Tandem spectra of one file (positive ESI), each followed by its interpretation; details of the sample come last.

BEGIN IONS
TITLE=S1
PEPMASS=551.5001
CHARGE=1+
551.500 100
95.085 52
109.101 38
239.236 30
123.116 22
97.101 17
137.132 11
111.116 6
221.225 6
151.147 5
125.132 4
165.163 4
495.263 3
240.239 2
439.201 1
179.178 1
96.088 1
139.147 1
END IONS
The ion is C35H67O4+. Likely class: Glycerolipids. tR 58.2 min.
Annotated peaks: 95.085 C7H11+ | 97.101 C7H13+ | 109.101 C8H13+ | 111.116 C8H15+ | 123.116 C9H15+ | 125.132 C9H17+ | 137.132 C10H17+ | 151.147 C11H19+ | 165.163 C12H21+ | 221.225 C16H29+ | 239.236 C16H31O+ | 551.500 precursor

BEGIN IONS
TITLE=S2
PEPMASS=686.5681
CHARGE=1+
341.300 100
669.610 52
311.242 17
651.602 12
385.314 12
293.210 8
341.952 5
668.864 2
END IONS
The ion is C43H76NO5+. This scan alone may not settle the call. Some main peaks are unassigned, so the spectrum may be mixed. tR 58.3 min.

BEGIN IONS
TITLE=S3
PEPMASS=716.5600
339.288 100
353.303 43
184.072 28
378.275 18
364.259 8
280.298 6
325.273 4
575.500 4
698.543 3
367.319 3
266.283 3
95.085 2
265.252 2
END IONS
Ranked ion formulas (unconfirmed): C40H78NO9+ (score 0.36, explains 96%). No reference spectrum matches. tR 57.4 min.

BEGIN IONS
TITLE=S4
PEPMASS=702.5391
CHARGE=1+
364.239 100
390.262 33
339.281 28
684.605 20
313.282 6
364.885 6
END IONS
Likely the lipid PE O-34:2 (C39H76NO7P, [M+H]+). This scan alone may not settle the call. tR 55.6 min.

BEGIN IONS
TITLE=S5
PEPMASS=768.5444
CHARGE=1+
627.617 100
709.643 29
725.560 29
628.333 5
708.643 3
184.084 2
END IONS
Ion formula probably C41H80NNaO8P+. This scan alone may not settle the call. Some main peaks are unassigned, so the spectrum may be mixed. tR 57.2 min.

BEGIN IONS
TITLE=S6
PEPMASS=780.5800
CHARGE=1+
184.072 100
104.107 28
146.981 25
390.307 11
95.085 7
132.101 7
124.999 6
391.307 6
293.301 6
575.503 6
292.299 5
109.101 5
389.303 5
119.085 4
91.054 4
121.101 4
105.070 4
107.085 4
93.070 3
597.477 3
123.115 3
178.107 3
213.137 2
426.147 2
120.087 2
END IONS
Fragments with one fitting formula: 104.107 C5H14NO+, 95.085 C7H11+. Commonly read as 104.107 (choline), though other structures fit. No confident formula. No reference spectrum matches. tR 55.5 min.

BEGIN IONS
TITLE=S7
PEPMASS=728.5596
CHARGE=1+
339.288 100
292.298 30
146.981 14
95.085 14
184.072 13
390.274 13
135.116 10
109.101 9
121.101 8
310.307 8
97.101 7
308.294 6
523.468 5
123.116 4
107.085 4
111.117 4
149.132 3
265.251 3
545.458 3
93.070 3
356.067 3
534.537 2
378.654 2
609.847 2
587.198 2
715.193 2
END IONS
Ion formula probably C41H79NO7P+. Likely class: Glycerophospholipids. tR 56.0 min.
Annotated peaks: 95.085 C7H11+ | 97.101 C7H13+ | 107.085 C8H11+ | 109.101 C8H13+ | 121.101 C9H13+ | 123.116 C9H15+ | 135.116 C10H15+ | 184.072 C5H15NO4P+ | 292.298 C20H38N+ | 308.294 C20H38NO+ | 339.288 C21H39O3+ | 390.274 C20H41NO4P+ | 523.468 C33H63O4+

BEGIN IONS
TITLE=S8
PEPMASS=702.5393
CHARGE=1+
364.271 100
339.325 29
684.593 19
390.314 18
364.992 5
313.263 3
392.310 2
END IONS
Ion formula probably C39H77NO7P+. tR 56.6 min.
Annotated peaks: 339.325 C22H43O2+

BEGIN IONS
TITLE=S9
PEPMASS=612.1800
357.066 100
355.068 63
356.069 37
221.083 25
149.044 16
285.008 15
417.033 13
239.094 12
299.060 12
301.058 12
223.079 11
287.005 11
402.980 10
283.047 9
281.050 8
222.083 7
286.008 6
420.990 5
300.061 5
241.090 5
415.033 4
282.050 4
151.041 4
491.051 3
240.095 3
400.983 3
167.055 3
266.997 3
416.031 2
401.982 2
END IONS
Reads as siloxane background ion. This scan alone may not settle the call. tR 56.3 min.

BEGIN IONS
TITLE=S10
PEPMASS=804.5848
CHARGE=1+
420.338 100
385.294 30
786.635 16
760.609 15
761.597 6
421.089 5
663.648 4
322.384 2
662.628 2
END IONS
The ion is C47H83NO7P+. Likely class: Glycerophospholipids. This scan alone may not settle the call. tR 58.3 min.

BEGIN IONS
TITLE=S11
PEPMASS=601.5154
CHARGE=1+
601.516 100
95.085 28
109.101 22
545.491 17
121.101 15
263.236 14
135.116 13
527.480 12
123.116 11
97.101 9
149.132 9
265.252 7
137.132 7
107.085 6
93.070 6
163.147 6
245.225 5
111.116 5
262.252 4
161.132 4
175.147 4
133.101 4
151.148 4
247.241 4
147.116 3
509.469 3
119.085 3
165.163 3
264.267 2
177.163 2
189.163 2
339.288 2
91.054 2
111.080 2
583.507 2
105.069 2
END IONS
C39H69O4+; most likely C39H70O5 as [M+H-H2O]+. No structure assigned. tR 57.0 min.
Annotated peaks: 91.054 C7H7+ | 93.070 C7H9+ | 95.085 C7H11+ | 97.101 C7H13+ | 105.069 C8H9+ | 107.085 C8H11+ | 109.101 C8H13+ | 111.080 C7H11O+ | 111.116 C8H15+ | 119.085 C9H11+ | 121.101 C9H13+ | 123.116 C9H15+ | 133.101 C10H13+ | 135.116 C10H15+ | 137.132 C10H17+ | 147.116 C11H15+ | 149.132 C11H17+ | 151.148 C11H19+ | 161.132 C12H17+ | 163.147 C12H19+ | 165.163 C12H21+ | 175.147 C13H19+ | 177.163 C13H21+ | 189.163 C14H21+ | 245.225 C18H29+ | 247.241 C18H31+ | 263.236 C18H31O+ | 265.252 C18H33O+ | 339.288 C21H39O3+ | 509.469 C36H61O+ (loss of C3H8O3) | 527.480 C36H63O2+ (loss of C3H6O2) | 545.491 C36H65O3+ (loss of C3H4O) | 583.507 C39H67O3+ (loss of H2O) | 601.516 precursor

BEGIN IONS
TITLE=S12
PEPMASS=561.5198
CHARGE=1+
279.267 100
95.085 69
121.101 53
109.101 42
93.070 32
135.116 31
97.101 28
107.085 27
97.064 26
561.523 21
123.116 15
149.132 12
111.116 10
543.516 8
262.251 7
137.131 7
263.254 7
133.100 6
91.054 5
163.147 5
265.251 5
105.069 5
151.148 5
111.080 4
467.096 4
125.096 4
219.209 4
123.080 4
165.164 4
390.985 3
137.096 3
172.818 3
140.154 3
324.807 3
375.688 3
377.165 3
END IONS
C37H69O3+; most likely C37H68O3 as [M+H]+. No structure assigned. tR 55.8 min.
Annotated peaks: 91.054 C7H7+ | 93.070 C7H9+ | 95.085 C7H11+ | 97.064 C6H9O+ | 97.101 C7H13+ | 105.069 C8H9+ | 107.085 C8H11+ | 109.101 C8H13+ | 111.080 C7H11O+ | 111.116 C8H15+ | 121.101 C9H13+ | 123.116 C9H15+ | 125.096 C8H13O+ | 133.100 C10H13+ | 135.116 C10H15+ | 137.131 C10H17+ | 149.132 C11H17+ | 151.148 C11H19+ | 163.147 C12H19+ | 265.251 C18H33O+ | 279.267 C19H35O+ | 561.523 precursor

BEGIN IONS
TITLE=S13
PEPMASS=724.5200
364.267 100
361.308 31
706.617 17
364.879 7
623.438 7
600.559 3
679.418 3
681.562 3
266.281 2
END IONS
Ion formula probably C41H75NO7P+. tR 55.5 min.

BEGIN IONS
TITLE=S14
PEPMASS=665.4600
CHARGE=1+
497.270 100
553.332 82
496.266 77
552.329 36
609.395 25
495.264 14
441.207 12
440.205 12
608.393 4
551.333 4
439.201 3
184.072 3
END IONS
Ranked ion formulas (unconfirmed): C38H65O9+ (score 0.21, explains 65%). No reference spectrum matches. tR 56.2 min.

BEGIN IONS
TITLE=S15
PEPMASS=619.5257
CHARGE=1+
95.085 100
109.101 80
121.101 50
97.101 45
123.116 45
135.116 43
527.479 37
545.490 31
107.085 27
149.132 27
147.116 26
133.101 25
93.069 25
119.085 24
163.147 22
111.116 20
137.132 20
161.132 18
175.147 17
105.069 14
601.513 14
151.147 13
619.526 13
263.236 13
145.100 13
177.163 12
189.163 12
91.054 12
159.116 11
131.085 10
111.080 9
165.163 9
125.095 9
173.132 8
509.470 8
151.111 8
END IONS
Ion formula probably C39H71O5+. tR 57.2 min.
Annotated peaks: 91.054 C7H7+ | 93.069 C7H9+ | 95.085 C7H11+ | 97.101 C7H13+ | 105.069 C8H9+ | 107.085 C8H11+ | 109.101 C8H13+ | 111.080 C7H11O+ | 111.116 C8H15+ | 119.085 C9H11+ | 121.101 C9H13+ | 123.116 C9H15+ | 125.095 C8H13O+ | 131.085 C10H11+ | 133.101 C10H13+ | 135.116 C10H15+ | 137.132 C10H17+ | 145.100 C11H13+ | 147.116 C11H15+ | 149.132 C11H17+ | 151.111 C10H15O+ | 151.147 C11H19+ | 159.116 C12H15+ | 161.132 C12H17+ | 163.147 C12H19+ | 165.163 C12H21+ | 173.132 C13H17+ | 175.147 C13H19+ | 177.163 C13H21+ | 189.163 C14H21+ | 263.236 C18H31O+ | 509.470 C36H61O+ (loss of C3H10O4) | 527.479 C36H63O2+ (loss of C3H8O3) | 545.490 C36H65O3+ (loss of C3H6O2) | 619.526 precursor

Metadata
Source: Mus musculus
MS platform: LTQ Orbitrap Velos
Preparation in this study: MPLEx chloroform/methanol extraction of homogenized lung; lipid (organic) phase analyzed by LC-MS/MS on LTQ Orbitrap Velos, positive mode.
Material: lung
Time: 4 days
Method: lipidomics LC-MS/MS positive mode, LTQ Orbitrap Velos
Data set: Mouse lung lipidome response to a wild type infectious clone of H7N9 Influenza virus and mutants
